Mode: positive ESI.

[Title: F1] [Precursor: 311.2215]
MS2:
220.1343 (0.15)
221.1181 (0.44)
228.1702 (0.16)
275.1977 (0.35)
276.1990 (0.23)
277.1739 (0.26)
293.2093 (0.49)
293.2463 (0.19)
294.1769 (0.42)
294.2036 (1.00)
Losses from the precursor: H2O to 293.2093. Retention 164 s.

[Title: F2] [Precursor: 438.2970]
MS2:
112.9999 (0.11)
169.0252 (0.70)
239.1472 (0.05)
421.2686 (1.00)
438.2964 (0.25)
Formula candidates: C21H45NO6P+ (91% of fragment height). If C21H45NO6P+: peaks explained: 421.2686 C21H42O6P+, 169.0252 C4H10O5P+, 112.9999 CH6O4P+. Losses from the precursor: NH3 to 421.2686. Retention 196 s.

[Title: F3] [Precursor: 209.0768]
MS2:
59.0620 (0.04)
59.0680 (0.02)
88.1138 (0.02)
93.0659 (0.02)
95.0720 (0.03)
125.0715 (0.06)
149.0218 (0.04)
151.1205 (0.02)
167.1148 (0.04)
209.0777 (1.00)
Ion formula probably C9H14NaO4+. This ion alone may not settle the call. Retention 146 s.

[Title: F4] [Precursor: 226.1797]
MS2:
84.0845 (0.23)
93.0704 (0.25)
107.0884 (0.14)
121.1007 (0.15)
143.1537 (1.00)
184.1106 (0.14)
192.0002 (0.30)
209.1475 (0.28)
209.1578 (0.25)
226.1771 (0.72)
Small ions: 121.1007 C9H13+, 93.0704 C7H9+. Retention 179 s.

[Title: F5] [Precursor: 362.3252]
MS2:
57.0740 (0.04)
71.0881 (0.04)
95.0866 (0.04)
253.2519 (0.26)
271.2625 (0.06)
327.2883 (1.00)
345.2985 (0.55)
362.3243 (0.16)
Peaks explained: 345.2985 C20H41O4+, 327.2883 C20H39O3+, 271.2625 C17H35O2+, 253.2519 C17H33O+, 95.0866 C7H11+. Likely the lipid MG 17:0 (C20H40O4, [M+NH4]+). Estimated probability 0.83. Retention 187 s.

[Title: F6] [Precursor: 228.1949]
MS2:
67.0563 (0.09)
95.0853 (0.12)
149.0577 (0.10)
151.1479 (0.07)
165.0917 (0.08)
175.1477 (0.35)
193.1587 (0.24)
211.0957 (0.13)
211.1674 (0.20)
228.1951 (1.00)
Formula candidates: C13H26NO2+ (52% of fragment height). Top candidate: [M+H]+ of C13H25NO2. Losses from the precursor: NH3 to 211.1674, H2O + NH3 to 193.1587. Small ions: 151.1479 C11H19+, 95.0853 C7H11+. Retention 179 s.

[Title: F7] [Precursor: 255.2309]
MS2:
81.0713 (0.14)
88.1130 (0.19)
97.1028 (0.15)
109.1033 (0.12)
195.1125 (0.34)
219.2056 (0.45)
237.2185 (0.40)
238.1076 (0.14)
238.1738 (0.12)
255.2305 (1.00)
Composition C16H31O2+; not identified further. Retention 146 s.

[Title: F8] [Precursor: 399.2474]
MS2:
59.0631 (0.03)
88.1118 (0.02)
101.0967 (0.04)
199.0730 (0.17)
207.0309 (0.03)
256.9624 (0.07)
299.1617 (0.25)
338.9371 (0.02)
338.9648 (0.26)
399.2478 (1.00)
Assigned ions: 299.1617 C12H28O6P+, 101.0967 C6H13O+. Ion formula probably C18H40O7P+. Estimated probability 0.79. Retention 171 s.

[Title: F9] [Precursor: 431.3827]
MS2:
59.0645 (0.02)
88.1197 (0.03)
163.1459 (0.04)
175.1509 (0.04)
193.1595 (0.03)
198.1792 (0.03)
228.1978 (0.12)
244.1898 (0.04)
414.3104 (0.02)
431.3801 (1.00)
No annotation. Retention 196 s.

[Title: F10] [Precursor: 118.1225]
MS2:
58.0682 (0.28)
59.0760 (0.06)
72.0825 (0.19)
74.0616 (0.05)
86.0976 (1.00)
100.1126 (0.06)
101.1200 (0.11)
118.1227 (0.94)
Ion formula probably C6H16NO+. This ion alone may not settle the call. Retention 170 s.

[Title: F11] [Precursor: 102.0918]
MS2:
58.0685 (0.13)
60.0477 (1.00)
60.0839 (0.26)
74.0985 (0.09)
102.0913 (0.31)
Ion formula probably C5H12NO+. Retention 162 s.

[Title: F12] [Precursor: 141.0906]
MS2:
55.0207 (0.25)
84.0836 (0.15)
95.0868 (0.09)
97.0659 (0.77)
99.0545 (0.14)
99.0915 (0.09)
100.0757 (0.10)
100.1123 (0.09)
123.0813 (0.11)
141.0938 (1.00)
Small ions: 123.0813 C8H11O+, 99.0915 C5H11N2+, 97.0659 C6H9O+. Retention 167 s.

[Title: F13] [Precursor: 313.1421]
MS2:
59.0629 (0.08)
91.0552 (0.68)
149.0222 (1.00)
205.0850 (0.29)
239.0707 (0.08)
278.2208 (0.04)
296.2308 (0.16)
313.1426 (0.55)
[M+H]+ of C19H20O4; probably Benzyl butyl phthalate, CCCCOC(=O)c1ccccc1C(=O)OCc1ccccc1 or a near isomer. This scan alone may not settle the call. Estimated probability 0.84. Retention 146 s.
Chance of each structure for C19H20O4 [M+H]+: Benzyl butyl phthalate, CCCCOC(=O)c1ccccc1C(=O)OCc1ccccc1: 0.84; none of these: 0.16

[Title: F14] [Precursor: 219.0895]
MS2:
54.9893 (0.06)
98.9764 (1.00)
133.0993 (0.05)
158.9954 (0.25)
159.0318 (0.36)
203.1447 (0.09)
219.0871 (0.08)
Likely metal adduct ion. Estimated probability 0.71. Retention 144 s.

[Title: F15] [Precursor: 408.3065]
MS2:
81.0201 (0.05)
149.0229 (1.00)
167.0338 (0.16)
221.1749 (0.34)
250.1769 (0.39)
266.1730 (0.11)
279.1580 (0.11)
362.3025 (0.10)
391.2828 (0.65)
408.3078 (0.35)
Fragments: 391.2828 C24H39O4+, 221.1749 C11H25O4+, 149.0229 C8H5O3+. Ion C24H42NO4+, likely [M+NH4]+ of C24H38O4; structure open. Class: Benzene and substituted derivatives. Estimated probability 0.86. Retention 195 s.
Chance of each structure for C24H38O4 [M+NH4]+: Bis(2-ethylhexyl) terephthalate, CCCCC(CC)COC(=O)c1ccc(C(=O)OCC(CC)CCCC)cc1: 0.30; bis(2-ethylhexyl) benzene-1,3-dicarboxylate, CCCCC(CC)COC(=O)c1cccc(C(=O)OCC(CC)CCCC)c1: 0.09; dioctyl benzene-1,4-dicarboxylate, CCCCCCCCOC(=O)c1ccc(C(=O)OCCCCCCCC)cc1: 0.06; bis(6-methylheptyl) benzene-1,3-dicarboxylate, CC(C)CCCCCOC(=O)c1cccc(C(=O)OCCCCCC(C)C)c1: 0.04; dioctyl benzene-1,3-dicarboxylate, CCCCCCCCOC(=O)c1cccc(C(=O)OCCCCCCCC)c1: 0.04; none of these: 0.47

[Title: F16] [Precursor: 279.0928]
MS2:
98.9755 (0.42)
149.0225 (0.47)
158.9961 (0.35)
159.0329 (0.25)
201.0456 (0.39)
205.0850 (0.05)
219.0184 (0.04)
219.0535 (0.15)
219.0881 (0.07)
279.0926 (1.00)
Composition C18H16OP+; not identified further. Much of the strong signal is not assigned to this ion. Retention 144 s.

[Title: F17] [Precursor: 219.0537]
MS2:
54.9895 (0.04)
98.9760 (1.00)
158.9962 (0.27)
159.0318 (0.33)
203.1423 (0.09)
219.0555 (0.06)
Likely metal adduct ion. Estimated probability 0.60. Retention 159 s.

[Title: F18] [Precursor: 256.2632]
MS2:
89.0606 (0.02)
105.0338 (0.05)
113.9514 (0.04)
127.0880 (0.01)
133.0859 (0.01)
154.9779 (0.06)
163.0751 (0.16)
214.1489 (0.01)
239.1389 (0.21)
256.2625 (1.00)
Ion formula probably C16H34NO+. Retention 157 s.

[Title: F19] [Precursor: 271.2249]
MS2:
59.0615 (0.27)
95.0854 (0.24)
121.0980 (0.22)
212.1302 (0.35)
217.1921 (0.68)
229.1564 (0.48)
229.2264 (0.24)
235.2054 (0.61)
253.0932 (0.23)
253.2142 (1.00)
Main product ions: 253.2142 C16H29O2+, 235.2054 C16H27O+, 95.0854 C7H11+. Ion formula probably C16H31O3+. Retention 155 s.

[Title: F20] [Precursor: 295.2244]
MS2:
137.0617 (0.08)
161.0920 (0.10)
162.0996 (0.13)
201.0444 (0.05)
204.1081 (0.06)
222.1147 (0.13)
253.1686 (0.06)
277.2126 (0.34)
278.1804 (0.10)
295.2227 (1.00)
Losses from the precursor: H2O to 277.2126. Retention 211 s.

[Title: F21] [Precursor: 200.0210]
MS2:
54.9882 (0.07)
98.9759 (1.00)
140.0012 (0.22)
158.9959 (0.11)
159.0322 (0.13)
Likely calcium adduct ion: CaC6H10NO4+. Estimated probability 0.80. Retention 143 s.

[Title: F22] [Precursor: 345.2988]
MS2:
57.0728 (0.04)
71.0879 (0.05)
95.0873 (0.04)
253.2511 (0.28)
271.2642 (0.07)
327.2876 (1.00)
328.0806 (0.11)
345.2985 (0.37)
Ion C20H41O4+, likely [M+H]+ of C20H40O4; structure open. Class: Glycerolipids. This scan alone may not settle the call. Estimated probability 0.83. Retention 187 s.

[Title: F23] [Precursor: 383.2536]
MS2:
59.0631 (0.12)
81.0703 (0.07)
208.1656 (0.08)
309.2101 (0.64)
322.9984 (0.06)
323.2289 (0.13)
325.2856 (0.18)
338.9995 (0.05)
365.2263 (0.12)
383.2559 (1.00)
Ion formula probably C20H40KO4+. This ion alone may not settle the call. Retention 188 s.

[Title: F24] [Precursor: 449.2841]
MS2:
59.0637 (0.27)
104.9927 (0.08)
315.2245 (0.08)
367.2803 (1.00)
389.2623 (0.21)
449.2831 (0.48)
Formula candidates: C21H41N2O8+ (73% of fragment height). Losses from the precursor: C2H4O2 to 389.2623. Retention 186 s.

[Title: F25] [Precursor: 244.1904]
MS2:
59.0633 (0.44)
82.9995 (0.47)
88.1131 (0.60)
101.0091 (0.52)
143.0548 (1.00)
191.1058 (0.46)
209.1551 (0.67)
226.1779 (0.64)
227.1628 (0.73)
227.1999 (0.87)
Losses from the precursor: NH3 to 227.1628. Small ions: 88.1131 C5H14N+. Retention 197 s.

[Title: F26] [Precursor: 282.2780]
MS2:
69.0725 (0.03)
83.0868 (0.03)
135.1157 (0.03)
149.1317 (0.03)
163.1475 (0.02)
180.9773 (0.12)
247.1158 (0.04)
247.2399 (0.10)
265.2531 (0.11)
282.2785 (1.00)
Composition C18H36NO+; not identified further. Retention 159 s.

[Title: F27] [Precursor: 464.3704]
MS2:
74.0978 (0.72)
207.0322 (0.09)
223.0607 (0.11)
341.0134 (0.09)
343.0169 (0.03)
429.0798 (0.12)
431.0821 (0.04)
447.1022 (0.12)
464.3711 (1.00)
Likely siloxane background ion. This scan alone may not settle the call. Estimated probability 0.93. Retention 202 s.

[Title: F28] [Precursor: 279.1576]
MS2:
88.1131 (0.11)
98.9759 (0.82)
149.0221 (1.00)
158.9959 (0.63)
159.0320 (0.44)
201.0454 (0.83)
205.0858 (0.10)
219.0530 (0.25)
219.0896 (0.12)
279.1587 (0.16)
Likely calcium adduct ion: CaC10H27N2O4+. Estimated probability 0.73. Retention 210 s.

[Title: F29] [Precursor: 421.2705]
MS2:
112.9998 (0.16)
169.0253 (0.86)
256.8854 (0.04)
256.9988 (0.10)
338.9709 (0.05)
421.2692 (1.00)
Formula candidates: C21H42O6P+ (36% of fragment height). Retention 195 s.

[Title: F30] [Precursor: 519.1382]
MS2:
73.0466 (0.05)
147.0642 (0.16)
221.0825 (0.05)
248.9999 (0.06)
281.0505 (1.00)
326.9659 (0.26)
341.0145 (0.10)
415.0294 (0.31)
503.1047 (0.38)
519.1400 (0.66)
Likely siloxane background ion. Estimated probability 0.95. Retention 175 s.

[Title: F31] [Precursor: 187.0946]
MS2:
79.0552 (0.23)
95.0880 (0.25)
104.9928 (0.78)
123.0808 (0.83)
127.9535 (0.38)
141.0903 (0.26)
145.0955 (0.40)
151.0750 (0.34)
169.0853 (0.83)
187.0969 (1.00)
Ion formula probably C9H15O4+. This scan alone may not settle the call. Retention 151 s.

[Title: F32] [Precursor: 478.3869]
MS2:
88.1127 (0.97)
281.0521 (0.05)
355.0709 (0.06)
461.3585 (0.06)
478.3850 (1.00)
Formula candidates: C29H52NO4+ (44% of fragment height). If C29H52NO4+: assigned ions: 461.3585 C29H49O4+, 88.1127 C5H14N+. Retention 152 s.

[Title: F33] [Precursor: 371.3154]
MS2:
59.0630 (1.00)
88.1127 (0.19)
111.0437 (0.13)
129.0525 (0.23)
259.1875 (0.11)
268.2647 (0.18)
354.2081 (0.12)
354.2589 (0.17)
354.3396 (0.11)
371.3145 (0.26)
Small ions: 88.1127 C5H14N+. Retention 165 s.

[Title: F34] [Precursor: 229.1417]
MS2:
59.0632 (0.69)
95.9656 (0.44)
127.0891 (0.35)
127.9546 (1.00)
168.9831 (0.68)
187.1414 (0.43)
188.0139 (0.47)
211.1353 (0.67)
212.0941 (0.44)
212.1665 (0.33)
No annotation. Retention 164 s.

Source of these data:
Material: standard lipid mix
Run type: standard
Project: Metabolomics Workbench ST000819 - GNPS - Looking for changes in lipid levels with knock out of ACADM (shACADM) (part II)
